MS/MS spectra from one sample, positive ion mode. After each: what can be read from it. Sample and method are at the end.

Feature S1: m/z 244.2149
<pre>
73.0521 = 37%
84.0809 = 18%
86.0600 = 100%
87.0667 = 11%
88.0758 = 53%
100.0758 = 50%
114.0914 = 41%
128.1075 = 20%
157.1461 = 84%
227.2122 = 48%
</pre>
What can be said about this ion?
No annotation. RT 20.0 min.

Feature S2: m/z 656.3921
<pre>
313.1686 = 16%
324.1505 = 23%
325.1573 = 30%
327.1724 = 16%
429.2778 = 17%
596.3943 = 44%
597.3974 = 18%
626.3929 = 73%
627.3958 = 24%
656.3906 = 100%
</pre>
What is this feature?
No confident match or formula. RT 20.0 min.

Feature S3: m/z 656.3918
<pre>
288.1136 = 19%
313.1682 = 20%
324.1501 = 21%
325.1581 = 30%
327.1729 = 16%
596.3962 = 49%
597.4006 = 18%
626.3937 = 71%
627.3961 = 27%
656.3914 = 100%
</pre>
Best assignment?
No annotation. RT 20.0 min.

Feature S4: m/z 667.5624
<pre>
70.0651 = 22% "C4H8N+"
115.0868 = 100% "C5H11N2O+"
116.0706 = 22% "C5H10NO2+"
116.0894 = 5%
133.0972 = 9% "C5H13N2O2+"
159.0763 = 7% "C6H11N2O3+"
351.3030 = 5% "C26H39+"
352.2866 = 11%
369.3115 = 4%
667.5616 = 64% "precursor"
</pre>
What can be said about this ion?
Ion C39H75N2O6+, likely [M+H]+ of C39H74N2O6; structure open. Likely class: Carboxylic acids and derivatives. RT 20.0 min.
Chance of each structure for C39H74N2O6 [M+H]+: CCCCCCC=CCCCCCCCC(O)CC(=O)OC(CCCCCCCCCCCCC)CC(=O)NC(CCCN)C(=O)O (in silico), p=0.11; not listed, p=0.89

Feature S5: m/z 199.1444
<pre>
95.0601 = 7% "C5H7N2+"
123.0915 = 15% "C7H11N2+ loss of C3H8O2"
127.0869 = 5% "C6H11N2O+ loss of C4H8O"
131.0819 = 4% "C5H11N2O2+ loss of C5H8"
139.0868 = 6% "C7H11N2O+ loss of C3H8O"
140.0942 = 7%
157.0972 = 6% "C7H13N2O2+ loss of C3H6"
163.1231 = 7% "C10H15N2+ loss of 2 H2O"
197.1287 = 5%
199.1443 = 100% "precursor"
</pre>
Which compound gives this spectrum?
Ion formula probably C10H19N2O2+. RT 20.0 min.

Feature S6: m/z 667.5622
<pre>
70.0650 = 23% "C4H8N+"
115.0867 = 100% "C5H11N2O+"
116.0709 = 23% "C5H10NO2+"
116.0892 = 6%
133.0972 = 7% "C5H13N2O2+"
159.0776 = 7%
333.2901 = 7% "C21H37N2O+"
351.3011 = 7% "C21H39N2O2+"
352.2860 = 13% "C21H38NO3+"
667.5616 = 78% "precursor"
</pre>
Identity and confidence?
Ion C39H75N2O6+, likely [M+H]+ of C39H74N2O6; structure open. Likely class: Carboxylic acids and derivatives. RT 20.0 min.
Chance of each structure for C39H74N2O6 [M+H]+: CCCCCCC=CCCCCCCCC(O)CC(=O)OC(CCCCCCCCCCCCC)CC(=O)NC(CCCN)C(=O)O (in silico), p=0.11; not listed, p=0.89

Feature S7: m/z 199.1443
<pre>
95.0604 = 9% "C5H7N2+"
123.0916 = 18% "C7H11N2+ loss of C3H8O2"
127.0867 = 7% "C6H11N2O+ loss of C4H8O"
139.0866 = 6% "C7H11N2O+ loss of C3H8O"
140.0947 = 8%
157.0978 = 6% "C7H13N2O2+ loss of C3H6"
163.1236 = 8% "C10H15N2+ loss of 2 H2O"
165.1394 = 5%
197.1291 = 5%
199.1444 = 100% "precursor"
</pre>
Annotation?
Ion formula probably C10H19N2O2+. RT 20.0 min.

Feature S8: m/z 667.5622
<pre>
70.0648 = 25% "C4H8N+"
115.0866 = 100% "C5H11N2O+"
116.0707 = 24% "C5H10NO2+"
116.0902 = 7%
133.0970 = 8% "C5H13N2O2+"
159.0759 = 6% "C6H11N2O3+"
237.2216 = 5% "C16H29O+"
351.3009 = 7% "C21H39N2O2+"
352.2863 = 15% "C21H38NO3+"
667.5610 = 68% "precursor"
</pre>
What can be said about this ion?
Ion C39H75N2O6+, likely [M+H]+ of C39H74N2O6; structure open. Likely class: Carboxylic acids and derivatives. RT 20.0 min.
Chance of each structure for C39H74N2O6 [M+H]+: CCCCCCC=CCCCCCCCC(O)CC(=O)OC(CCCCCCCCCCCCC)CC(=O)NC(CCCN)C(=O)O (in silico), p=0.11; not listed, p=0.89

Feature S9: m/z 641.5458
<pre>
70.0649 = 18% "C4H8N+"
115.0868 = 100% "C5H11N2O+"
116.0707 = 24% "C5H10NO2+"
133.0977 = 8% "C5H13N2O2+"
159.0768 = 6% "C6H11N2O3+"
272.2456 = 5%
351.3011 = 7% "C21H39N2O2+"
352.2862 = 12% "C21H38NO3+"
641.5461 = 73% "precursor"
</pre>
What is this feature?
Ion C37H73N2O6+, likely [M+H]+ of C37H72N2O6; structure open. Likely class: Carboxylic acids and derivatives. RT 20.0 min.

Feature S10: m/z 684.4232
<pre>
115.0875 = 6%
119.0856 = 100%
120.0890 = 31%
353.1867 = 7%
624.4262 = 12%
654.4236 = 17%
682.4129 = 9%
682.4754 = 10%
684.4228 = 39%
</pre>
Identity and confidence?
By mass alone: 119.0856 C9H11+, 115.0875 C5H11N2O+. RT 20.0 min.

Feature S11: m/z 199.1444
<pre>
95.0606 = 8% "C5H7N2+"
123.0917 = 16% "C7H11N2+ loss of C3H8O2"
127.0870 = 5% "C6H11N2O+ loss of C4H8O"
131.0814 = 5% "C5H11N2O2+ loss of C5H8"
139.0866 = 5% "C7H11N2O+ loss of C3H8O"
140.0947 = 8%
157.0977 = 6% "C7H13N2O2+ loss of C3H6"
163.1231 = 8% "C10H15N2+ loss of 2 H2O"
197.1288 = 5%
199.1443 = 100% "precursor"
</pre>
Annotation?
Ion formula probably C10H19N2O2+. RT 20.0 min.

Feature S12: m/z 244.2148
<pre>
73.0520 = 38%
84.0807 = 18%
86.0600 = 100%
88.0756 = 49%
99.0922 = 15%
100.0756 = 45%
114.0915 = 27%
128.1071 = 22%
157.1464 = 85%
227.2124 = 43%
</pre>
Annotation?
By mass alone: 99.0922 C5H11N2+. RT 20.2 min.

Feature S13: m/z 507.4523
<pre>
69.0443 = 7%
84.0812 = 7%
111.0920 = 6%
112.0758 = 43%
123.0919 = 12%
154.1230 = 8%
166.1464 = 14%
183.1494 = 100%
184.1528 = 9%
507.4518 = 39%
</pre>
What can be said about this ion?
Tentative formulas, best first: C31H59N2O3+ (87% of fragment height). If right, neutral C31H58N2O3, [M+H]+. Under C31H59N2O3+: peaks explained: 183.1494 C10H19N2O+, 154.1230 C9H16NO+, 123.0919 C7H11N2+, 112.0758 C6H10NO+, 111.0920 C6H11N2+, 84.0812 C5H10N+, 69.0443 C3H5N2+. RT 20.2 min.

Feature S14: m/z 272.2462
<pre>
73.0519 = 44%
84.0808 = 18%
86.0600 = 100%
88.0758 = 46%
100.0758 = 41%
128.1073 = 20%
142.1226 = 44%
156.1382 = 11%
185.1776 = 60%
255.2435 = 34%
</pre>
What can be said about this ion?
No annotation. RT 20.2 min.

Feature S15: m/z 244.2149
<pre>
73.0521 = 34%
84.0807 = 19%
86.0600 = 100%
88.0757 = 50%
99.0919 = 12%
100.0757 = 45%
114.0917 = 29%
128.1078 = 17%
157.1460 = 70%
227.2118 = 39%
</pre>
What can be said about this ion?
By mass alone: 99.0919 C5H11N2+. RT 20.2 min.

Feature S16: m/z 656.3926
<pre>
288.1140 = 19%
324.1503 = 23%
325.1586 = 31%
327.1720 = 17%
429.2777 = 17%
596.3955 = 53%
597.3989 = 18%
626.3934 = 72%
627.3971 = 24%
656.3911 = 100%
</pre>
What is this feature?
Tentative formulas, best first: C34H59NO9P+ (87% of fragment height). RT 20.2 min.

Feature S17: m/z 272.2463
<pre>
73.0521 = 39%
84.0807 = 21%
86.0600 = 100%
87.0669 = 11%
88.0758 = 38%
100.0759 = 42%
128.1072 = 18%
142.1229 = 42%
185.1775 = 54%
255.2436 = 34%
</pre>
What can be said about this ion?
Unassigned. RT 20.2 min.

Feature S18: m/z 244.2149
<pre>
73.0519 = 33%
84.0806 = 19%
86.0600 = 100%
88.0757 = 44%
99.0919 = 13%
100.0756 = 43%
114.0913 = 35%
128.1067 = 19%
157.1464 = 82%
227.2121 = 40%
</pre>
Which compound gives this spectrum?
By mass alone: 99.0919 C5H11N2+. RT 20.2 min.

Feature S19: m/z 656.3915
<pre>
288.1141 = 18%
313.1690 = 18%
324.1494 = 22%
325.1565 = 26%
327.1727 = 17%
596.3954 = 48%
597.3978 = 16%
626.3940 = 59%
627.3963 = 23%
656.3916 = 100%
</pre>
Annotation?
Tentative formulas, best first: C34H59NO9P+ (94% of fragment height). RT 20.2 min.

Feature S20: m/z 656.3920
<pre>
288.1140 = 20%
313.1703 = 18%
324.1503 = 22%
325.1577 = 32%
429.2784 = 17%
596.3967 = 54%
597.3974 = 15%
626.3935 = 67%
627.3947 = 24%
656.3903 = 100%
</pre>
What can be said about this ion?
Unknown. RT 20.2 min.

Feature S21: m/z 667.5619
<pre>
70.0652 = 22% "C4H8N+"
115.0866 = 100% "C5H11N2O+"
116.0709 = 25% "C5H10NO2+"
116.0885 = 6%
133.0972 = 7% "C5H13N2O2+"
333.2897 = 5% "C21H37N2O+"
351.3024 = 7%
352.2853 = 13% "C21H38NO3+"
369.3124 = 5% "C21H41N2O3+"
667.5602 = 70% "precursor"
</pre>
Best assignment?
Ion C39H75N2O6+, likely [M+H]+ of C39H74N2O6; structure open. Likely class: Carboxylic acids and derivatives. RT 20.2 min.
Chance of each structure for C39H74N2O6 [M+H]+: CCCCCCC=CCCCCCCCC(O)CC(=O)OC(CCCCCCCCCCCCC)CC(=O)NC(CCCN)C(=O)O (in silico), p=0.11; not listed, p=0.89

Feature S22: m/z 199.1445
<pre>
95.0602 = 10% "C5H7N2+"
123.0918 = 18% "C7H11N2+ loss of C3H8O2"
127.0865 = 5% "C6H11N2O+ loss of C4H8O"
131.0816 = 5% "C5H11N2O2+ loss of C5H8"
139.0863 = 6% "C7H11N2O+ loss of C3H8O"
140.0943 = 8%
157.0971 = 6% "C7H13N2O2+ loss of C3H6"
163.1226 = 7% "C10H15N2+ loss of 2 H2O"
197.1287 = 5%
199.1442 = 100% "precursor"
</pre>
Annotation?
Ion formula probably C10H19N2O2+. RT 20.3 min.

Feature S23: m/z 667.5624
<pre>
70.0647 = 21% "C4H8N+"
115.0866 = 100% "C5H11N2O+"
116.0707 = 24% "C5H10NO2+"
116.0898 = 7%
133.0972 = 8% "C5H13N2O2+"
159.0765 = 5% "C6H11N2O3+"
351.3026 = 7%
352.2846 = 15% "C21H38NO3+"
369.3105 = 5% "C21H41N2O3+"
667.5609 = 66% "precursor"
</pre>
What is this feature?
Ion C39H75N2O6+, likely [M+H]+ of C39H74N2O6; structure open. Likely class: Carboxylic acids and derivatives. RT 20.3 min.
Chance of each structure for C39H74N2O6 [M+H]+: CCCCCCC=CCCCCCCCC(O)CC(=O)OC(CCCCCCCCCCCCC)CC(=O)NC(CCCN)C(=O)O (in silico), p=0.11; not listed, p=0.89

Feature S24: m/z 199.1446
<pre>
95.0602 = 9% "C5H7N2+"
123.0918 = 20% "C7H11N2+ loss of C3H8O2"
127.0862 = 6% "C6H11N2O+ loss of C4H8O"
137.1077 = 5% "C8H13N2+ loss of C2H6O2"
139.0871 = 5% "C7H11N2O+ loss of C3H8O"
140.0947 = 9%
157.0972 = 7% "C7H13N2O2+ loss of C3H6"
163.1234 = 7% "C10H15N2+ loss of 2 H2O"
197.1288 = 5%
199.1443 = 100% "precursor"
</pre>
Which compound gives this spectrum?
Ion formula probably C10H19N2O2+. RT 20.3 min.

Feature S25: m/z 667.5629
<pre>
70.0648 = 19% "C4H8N+"
115.0866 = 100% "C5H11N2O+"
116.0707 = 24% "C5H10NO2+"
116.0885 = 7%
133.0966 = 8% "C5H13N2O2+"
159.0764 = 5% "C6H11N2O3+"
333.2900 = 5% "C21H37N2O+"
351.3008 = 7% "C21H39N2O2+"
352.2852 = 15% "C21H38NO3+"
667.5608 = 69% "precursor"
</pre>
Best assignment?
Ion C39H75N2O6+, likely [M+H]+ of C39H74N2O6; structure open. Likely class: Carboxylic acids and derivatives. RT 20.3 min.
Chance of each structure for C39H74N2O6 [M+H]+: CCCCCCC=CCCCCCCCC(O)CC(=O)OC(CCCCCCCCCCCCC)CC(=O)NC(CCCN)C(=O)O (in silico), p=0.11; not listed, p=0.89

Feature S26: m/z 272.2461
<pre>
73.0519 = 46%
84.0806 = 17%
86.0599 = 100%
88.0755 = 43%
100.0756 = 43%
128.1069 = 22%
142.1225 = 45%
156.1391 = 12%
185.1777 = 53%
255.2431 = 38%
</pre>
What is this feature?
Not annotated. RT 20.4 min.

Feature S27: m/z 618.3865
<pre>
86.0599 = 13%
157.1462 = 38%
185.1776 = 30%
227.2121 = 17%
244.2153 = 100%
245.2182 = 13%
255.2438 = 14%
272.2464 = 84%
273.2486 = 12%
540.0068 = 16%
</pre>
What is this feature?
By mass alone: 86.0599 C4H8NO+. RT 20.4 min.

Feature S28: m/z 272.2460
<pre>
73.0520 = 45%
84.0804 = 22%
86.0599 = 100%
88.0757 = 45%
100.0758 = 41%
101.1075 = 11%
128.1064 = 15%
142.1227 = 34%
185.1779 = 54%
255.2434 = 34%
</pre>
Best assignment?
By mass alone: 101.1075 C5H13N2+. RT 20.4 min.

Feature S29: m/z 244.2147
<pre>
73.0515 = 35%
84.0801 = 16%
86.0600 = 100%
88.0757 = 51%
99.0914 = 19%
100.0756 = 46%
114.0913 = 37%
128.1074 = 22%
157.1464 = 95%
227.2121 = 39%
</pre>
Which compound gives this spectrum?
By mass alone: 99.0914 C5H11N2+. RT 20.4 min.

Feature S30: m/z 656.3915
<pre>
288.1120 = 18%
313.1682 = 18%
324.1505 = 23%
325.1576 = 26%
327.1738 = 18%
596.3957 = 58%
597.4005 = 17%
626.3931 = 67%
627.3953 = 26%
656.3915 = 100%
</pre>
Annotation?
No annotation. RT 20.5 min.

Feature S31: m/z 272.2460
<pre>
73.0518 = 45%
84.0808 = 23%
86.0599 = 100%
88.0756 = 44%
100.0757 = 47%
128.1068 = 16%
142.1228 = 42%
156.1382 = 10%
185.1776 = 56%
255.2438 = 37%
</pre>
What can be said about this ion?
Unassigned. RT 20.5 min.

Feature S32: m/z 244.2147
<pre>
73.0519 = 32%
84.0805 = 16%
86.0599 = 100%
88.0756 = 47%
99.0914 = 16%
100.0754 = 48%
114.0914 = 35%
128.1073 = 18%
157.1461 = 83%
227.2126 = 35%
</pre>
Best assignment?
By mass alone: 99.0914 C5H11N2+. RT 20.5 min.

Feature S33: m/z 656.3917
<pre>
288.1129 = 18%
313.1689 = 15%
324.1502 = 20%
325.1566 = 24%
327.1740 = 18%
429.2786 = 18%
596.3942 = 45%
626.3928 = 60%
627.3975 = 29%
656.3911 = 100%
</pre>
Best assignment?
No annotation. RT 20.5 min.

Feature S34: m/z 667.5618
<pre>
70.0649 = 20% "C4H8N+"
115.0865 = 100% "C5H11N2O+"
116.0708 = 20% "C5H10NO2+"
116.0885 = 5%
133.0974 = 6% "C5H13N2O2+"
159.0764 = 5% "C6H11N2O3+"
351.3016 = 6% "C21H39N2O2+"
352.2856 = 15% "C21H38NO3+"
369.3124 = 5% "C21H41N2O3+"
667.5605 = 61% "precursor"
</pre>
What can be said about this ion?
Ion C39H75N2O6+, likely [M+H]+ of C39H74N2O6; structure open. Likely class: Carboxylic acids and derivatives. RT 20.5 min.
Chance of each structure for C39H74N2O6 [M+H]+: CCCCCCC=CCCCCCCCC(O)CC(=O)OC(CCCCCCCCCCCCC)CC(=O)NC(CCCN)C(=O)O (in silico), p=0.11; not listed, p=0.89

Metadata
Source: Burkholderia cenocepacia
Acquired on: impact II
Method: positive mode, impact II
Strain: K56-2
Extract: ethyl acetate
Medium: M9 minimal medium
Genotype: wild type
Dataset: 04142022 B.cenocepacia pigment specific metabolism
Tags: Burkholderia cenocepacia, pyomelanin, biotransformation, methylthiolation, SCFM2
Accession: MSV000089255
